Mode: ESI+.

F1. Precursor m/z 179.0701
147.0439:100[C9H7O2+ (loss of CH4O)] 119.0490:45[C8H7O+ (loss of C2H4O2)] 179.0696:17[C10H11O3+ (precursor)] 121.0648:13[C8H9O+ (loss of C2H2O2)] 91.0541:12[C7H7+ (loss of C3H4O3)] 133.1009:12 105.0697:10[C8H9+ (loss of C2H2O3)] 107.0489:8[C7H7O+ (loss of C3H4O2)] 71.0495:8[C4H7O+] 161.0591:8[C10H9O2+ (loss of H2O)] 151.0755:8[C9H11O2+ (loss of CO)] 161.0962:8 119.0856:7 133.0643:6[C9H9O+ (loss of CH2O2)] 123.0804:5[C8H11O+ (loss of C2O2)] 109.0647:4[C7H9O+ (loss of C3H2O2)] 93.0696:4[C7H9+ (loss of C3H2O3)]
-> Tentatively Methyl 4-hydroxycinnamate, COC(=O)C=Cc1ccc(O)cc1 or a related isomer (C10H10O3, [M+H]+). RT 99 s.
Possible structures for C10H10O3 [M+H]+ (probability): Methyl 4-hydroxycinnamate, COC(=O)C=Cc1ccc(O)cc1 38% | Coniferyl aldehyde, COc1cc(C=CC=O)ccc1O 7% | other 55%

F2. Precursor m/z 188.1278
74.0239:100[C2H4NO2+] 115.1116:37[C7H15O+ (loss of C2H3NO2)] 99.0804:33[C6H11O+ (loss of C3H7NO2)] 142.1227:33[C8H16NO+ (loss of CH2O2)] 128.1069:18[C7H14NO+ (loss of C2H4O2)] 97.1012:18[C7H13+ (loss of C2H5NO3)] 71.0858:17[C5H11+] 129.0909:13[C7H13O2+ (loss of C2H5NO)] 55.0547:9[C4H7+] 142.0648:8 170.1287:6 188.1278:4[C9H18NO3+ (precursor)]
-> Tentatively 2-amino-4-oxononanoic acid, CCCCCC(=O)CC(N)C(=O)O (C9H17NO3, [M+H]+). Class: Carboxylic acids and derivatives. RT 95 s.
Possible structures for C9H17NO3 [M+H]+ (probability): 2-amino-4-oxononanoic acid, CCCCCC(=O)CC(N)C(=O)O 67% | other 33%

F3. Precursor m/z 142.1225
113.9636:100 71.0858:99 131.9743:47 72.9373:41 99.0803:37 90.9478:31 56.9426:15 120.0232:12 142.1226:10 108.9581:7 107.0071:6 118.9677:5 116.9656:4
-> Ion formula probably C8H16NO+. Possibly formed in the source. Much of the strong signal is not assigned to this ion. RT 96 s.

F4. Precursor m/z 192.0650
146.0598:100[C9H8NO+ (loss of CH2O2)] 110.0963:73 147.1167:52 137.0595:26[C8H9O2+ (loss of C2HNO)] 83.0492:18[C5H7O+] 192.0643:8[C10H10NO3+ (precursor)] 177.0784:8 161.0595:7 105.0698:6[C8H9+ (loss of C2HNO3)]
-> Ion formula probably C10H10NO3+. RT 85 s.
Possible structures for C10H9NO3 [M+H]+ (probability): 5-hydroxyindole-3-acetic acid, O=C(O)Cc1c[nH]c2ccc(O)cc12 25% | other 75%

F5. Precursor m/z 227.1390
86.0965:100[C5H12N+] 227.1398:78[C11H19N2O3+ (precursor)] 125.0960:57[C8H13O+] 86.0600:36[C4H8NO+] 123.0800:11[C8H11O+] 199.1434:9[C10H19N2O2+ (loss of CO)] 69.0337:8[C4H5O+] 125.0596:7[C7H9O2+] 114.0548:6[C5H8NO2+] 167.0701:6[C9H11O3+ (loss of C2H8N2)] 133.1012:5 90.0750:5 151.1119:5[C10H15O+ (loss of CH4N2O2)] 50.9062:4
-> Tentatively cyclo(L-Leu-L-4-Hyp), CC(C)CC1NC(=O)C2CC(O)CN2C1=O or a related isomer (C11H18N2O3, [M+H]+). Class: Carboxylic acids and derivatives. RT 105 s.
Possible structures for C11H18N2O3 [M+H]+ (probability): cyclo(L-Leu-L-4-Hyp), CC(C)CC1NC(=O)C2CC(O)CN2C1=O 22% | CC(C)CC1NC(=O)C2C(O)CCN2C1=O 12% | CC(C)CC1N=C(O)C2CCC(O)N2C1=O 9% | CCC(C)C1NC(=O)C2C(O)CCN2C1=O 7% | CCC(C)C1NC(=O)C2CC(O)CN2C1=O 6% | other 44%

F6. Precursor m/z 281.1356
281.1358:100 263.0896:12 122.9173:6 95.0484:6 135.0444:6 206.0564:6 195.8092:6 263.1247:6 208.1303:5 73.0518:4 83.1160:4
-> Ion formula probably C13H22NaO5+. This ion alone may not settle the call. RT 114 s.

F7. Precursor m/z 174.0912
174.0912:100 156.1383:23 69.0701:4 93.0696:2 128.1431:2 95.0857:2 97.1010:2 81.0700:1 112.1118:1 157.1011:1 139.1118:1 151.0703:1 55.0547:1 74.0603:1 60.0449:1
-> Ion formula probably C11H12NO+. RT 118 s.

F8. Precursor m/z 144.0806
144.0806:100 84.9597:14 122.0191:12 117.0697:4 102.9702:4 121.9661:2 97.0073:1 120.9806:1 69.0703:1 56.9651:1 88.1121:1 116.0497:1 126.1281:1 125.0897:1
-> Ion formula C10H10N+; adduct and structure open. A better scan would help confirm this. RT 104 s.

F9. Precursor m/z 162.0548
162.0548:100[C9H8NO2+ (precursor)] 145.0842:15 134.0599:12[C8H8NO+ (loss of CO)] 105.0335:5[C7H5O+ (loss of C2H3NO)] 106.0654:1[C7H8N+ (loss of C2O2)] 89.9487:1 108.0039:1 84.9595:1
-> Ion formula C9H8NO2+; adduct and structure open. RT 82 s.

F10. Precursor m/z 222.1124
222.1126:100[C12H16NO3+ (precursor)] 153.0547:16[C8H9O3+ (loss of C4H7N)] 167.0704:15[C9H11O3+ (loss of C3H5N)] 148.0746:9[C9H10NO+ (loss of C3H6O2)] 122.0965:9[C8H12N+] 70.0654:9[C4H8N+] 217.0288:8 212.0225:7 101.0593:7[C5H9O2+] 178.1234:6[C11H16NO+ (loss of CO2)] 121.0650:6[C8H9O+] 119.0487:6[C8H7O+] 113.9574:5
-> Ion C12H16NO3+, likely [M+H]+ of C12H15NO3; structure open. RT 80 s.

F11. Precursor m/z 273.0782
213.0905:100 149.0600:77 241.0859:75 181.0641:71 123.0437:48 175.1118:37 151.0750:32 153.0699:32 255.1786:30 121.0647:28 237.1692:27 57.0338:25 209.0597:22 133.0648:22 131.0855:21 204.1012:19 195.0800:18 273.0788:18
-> Low-mass fragments fit 153.0699 C12H9+, 131.0855 C10H11+, 123.0437 C7H7O2+, 121.0647 C8H9O+, 57.0338 C3H5O+. No confident formula. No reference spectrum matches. RT 109 s.

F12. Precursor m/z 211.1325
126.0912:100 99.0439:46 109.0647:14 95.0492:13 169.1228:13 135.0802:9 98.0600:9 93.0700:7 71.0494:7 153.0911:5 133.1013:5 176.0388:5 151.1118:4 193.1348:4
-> Ion C12H19O3+, likely [M+H]+ of C12H18O3; structure open. RT 115 s.

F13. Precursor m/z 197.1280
134.0963:100[C9H12N+ (loss of CH5NO2)] 197.1285:77[C10H17N2O2+ (precursor)] 84.0807:28[C5H10N+] 70.0654:18[C4H8N+] 72.0809:13[C4H10N+] 130.0858:13[C6H12NO2+ (loss of C4H5N)] 169.1335:11[C9H17N2O+ (loss of CO)] 151.0752:7[C9H11O2+ (loss of CH6N2)] 141.1384:7[C8H17N2+ (loss of C2O2)] 123.0799:5[C8H11O+ (loss of C2H6N2O)] 137.0603:5[C8H9O2+ (loss of C2H8N2)] 124.1116:5[C8H14N+ (loss of C2H3NO2)] 151.1118:5 68.0498:4[C4H6N+]
-> Tentatively alpha-Amino-1H-pyrrole-1-hexanoic acid, NC(CCCCn1cccc1)C(=O)O (C10H16N2O2, [M+H]+). Class: Carboxylic acids and derivatives. RT 83 s.
Possible structures for C10H16N2O2 [M+H]+ (probability): alpha-Amino-1H-pyrrole-1-hexanoic acid, NC(CCCCn1cccc1)C(=O)O 57% | other 43%

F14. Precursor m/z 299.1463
299.1458:100[C13H24NaO6+ (precursor)] 281.1352:16[C13H22NaO5+ (loss of H2O)] 251.1255:10[C12H20NaO4+ (loss of CH4O2)] 122.0711:7 166.1084:7 67.9139:5 111.9341:5
-> Ion C13H24NaO6+, likely [M+Na]+ of C13H24O6; structure open. A better scan would help confirm this. RT 104 s.

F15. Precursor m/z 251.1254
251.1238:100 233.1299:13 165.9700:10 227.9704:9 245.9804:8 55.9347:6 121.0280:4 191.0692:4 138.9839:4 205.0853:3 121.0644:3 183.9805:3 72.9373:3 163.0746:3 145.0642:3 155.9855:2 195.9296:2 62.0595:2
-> Ion formula probably C12H20NaO4+. This ion alone may not settle the call. RT 114 s.

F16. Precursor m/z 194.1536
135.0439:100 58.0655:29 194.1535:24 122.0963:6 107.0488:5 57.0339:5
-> Ion formula C12H20NO+; adduct and structure open. RT 102 s.

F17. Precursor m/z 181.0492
181.0493:100[C9H9O4+ (precursor)] 135.0803:34 121.0649:23 171.0649:19 163.0752:18 93.0697:16[C7H9+ (loss of C2O4)] 95.0491:16[C6H7O+ (loss of C3H2O3)] 135.0438:14[C8H7O2+ (loss of CH2O2)] 107.0490:13[C7H7O+ (loss of C2H2O3)] 163.1118:11 125.0596:11[C7H9O2+ (loss of C2O2)] 65.0389:11[C5H5+] 107.0856:9 99.0440:9[C5H7O2+ (loss of C4H2O2)] 163.0387:9[C9H7O3+ (loss of H2O)] 139.0749:8 91.0541:8[C7H7+ (loss of C2H2O4)] 153.0542:8[C8H9O3+ (loss of CO)]
-> Ion formula C9H9O4+; adduct and structure open. RT 86 s.

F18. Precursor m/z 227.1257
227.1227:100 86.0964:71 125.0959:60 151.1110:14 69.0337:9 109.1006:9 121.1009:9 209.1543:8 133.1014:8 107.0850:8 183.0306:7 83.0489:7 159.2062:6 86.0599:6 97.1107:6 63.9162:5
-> Low-mass fragments fit 125.0959 C8H13O+, 107.0850 C8H11+, 86.0964 C5H12N+, 83.0489 C5H7O+. No confident formula. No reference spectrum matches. RT 102 s.

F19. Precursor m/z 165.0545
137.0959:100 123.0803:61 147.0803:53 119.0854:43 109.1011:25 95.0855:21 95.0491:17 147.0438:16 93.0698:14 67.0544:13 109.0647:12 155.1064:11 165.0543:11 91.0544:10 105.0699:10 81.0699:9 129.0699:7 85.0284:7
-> Ion formula probably C9H9O3+. Much of the strong signal is not assigned to this ion. RT 94 s.

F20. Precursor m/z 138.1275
121.0647:100 138.1275:96[C9H16N+ (precursor)] 109.1011:37[C8H13+ (loss of CH3N)] 56.0499:31[C3H6N+ (loss of C6H10)] 107.0853:26[C8H11+ (loss of CH5N)] 70.0654:25[C4H8N+ (loss of C5H8)] 123.0394:17 69.0701:17[C5H9+ (loss of C4H7N)] 96.0806:17[C6H10N+ (loss of C3H6)] 128.9506:14 93.0697:11[C7H9+ (loss of C2H7N)] 67.0545:10[C5H7+ (loss of C4H9N)] 55.9348:10 82.0652:10[C5H8N+ (loss of C4H8)] 111.0439:9 121.1014:8 110.0962:7[C7H12N+ (loss of C2H4)] 95.0490:6
-> Ion formula C9H16N+; adduct and structure open. RT 103 s.

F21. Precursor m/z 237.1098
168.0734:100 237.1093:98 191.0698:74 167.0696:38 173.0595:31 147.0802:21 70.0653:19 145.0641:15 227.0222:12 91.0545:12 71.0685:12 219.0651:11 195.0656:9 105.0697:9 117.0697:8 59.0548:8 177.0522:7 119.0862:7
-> Low-mass fragments fit 70.0653 C4H8N+. No confident formula. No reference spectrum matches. RT 91 s.

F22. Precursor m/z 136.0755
91.0541:100[C7H7+ (loss of CH3NO)] 122.0360:53 136.0754:30[C8H10NO+ (precursor)] 94.0413:13[C6H6O+•] 55.9347:6 108.0441:6[C6H6NO+ (loss of C2H4)] 79.0541:4[C6H7+ (loss of C2H3NO)]
-> Ion formula C8H10NO+; adduct and structure open. A better scan would help confirm this. RT 101 s.

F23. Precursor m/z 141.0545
141.0546:100[C7H9O3+ (precursor)] 113.9636:39 126.0312:36[C6H6O3+•] 95.0492:35[C6H7O+ (loss of CH2O2)] 109.0284:25[C6H5O2+ (loss of CH4O)] 111.0074:24[C5H3O3+ (loss of C2H6)] 95.0856:23 131.9740:22 72.9374:17 97.0647:14[C6H9O+ (loss of CO2)] 67.0544:11[C5H7+ (loss of C2H2O3)] 90.9477:11 56.9426:8 123.0803:7 71.0493:7[C4H7O+ (loss of C3H2O2)] 81.0701:7 116.9655:7 75.0999:7
-> Ion formula C7H9O3+; adduct and structure open. Possibly formed in the source. RT 99 s.

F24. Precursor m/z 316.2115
316.2115:100[C16H30NO5+ (precursor)] 216.1229:98[C10H18NO4+] 176.0914:25[C7H14NO4+] 159.0650:22[C7H11O4+] 115.0387:6[C5H7O3+] 85.0647:6[C5H9O+] 99.0440:6[C5H7O2+] 84.0807:5[C5H10N+] 102.0912:5[C5H12NO+] 123.1165:5[C9H15+] 86.0965:4[C5H12N+]
-> Tentatively COC(=O)CCC(=O)OCCN1C(C)(C)CC(O)CC1(C)C (C16H29NO5, [M+H]+). RT 93 s.
Possible structures for C16H29NO5 [M+H]+ (probability): COC(=O)CCC(=O)OCCN1C(C)(C)CC(O)CC1(C)C 66% | C=C(CC(=O)OC)OOCCN1C(C)(C)CC(O)CC1(C)C 6% | COC(=O)CCC(=O)OCCN1C(C)(C)CCC(O)C1(C)C 3% | other 25%

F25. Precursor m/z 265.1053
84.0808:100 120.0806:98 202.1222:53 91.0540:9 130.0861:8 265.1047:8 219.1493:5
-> Low-mass fragments fit 130.0861 C6H12NO2+, 120.0806 C8H10N+, 91.0540 C7H7+, 84.0808 C5H10N+. No confident formula. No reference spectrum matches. RT 90 s.

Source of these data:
Source given for the study: environmental samples
Acquired on: Q Exactive
Preparation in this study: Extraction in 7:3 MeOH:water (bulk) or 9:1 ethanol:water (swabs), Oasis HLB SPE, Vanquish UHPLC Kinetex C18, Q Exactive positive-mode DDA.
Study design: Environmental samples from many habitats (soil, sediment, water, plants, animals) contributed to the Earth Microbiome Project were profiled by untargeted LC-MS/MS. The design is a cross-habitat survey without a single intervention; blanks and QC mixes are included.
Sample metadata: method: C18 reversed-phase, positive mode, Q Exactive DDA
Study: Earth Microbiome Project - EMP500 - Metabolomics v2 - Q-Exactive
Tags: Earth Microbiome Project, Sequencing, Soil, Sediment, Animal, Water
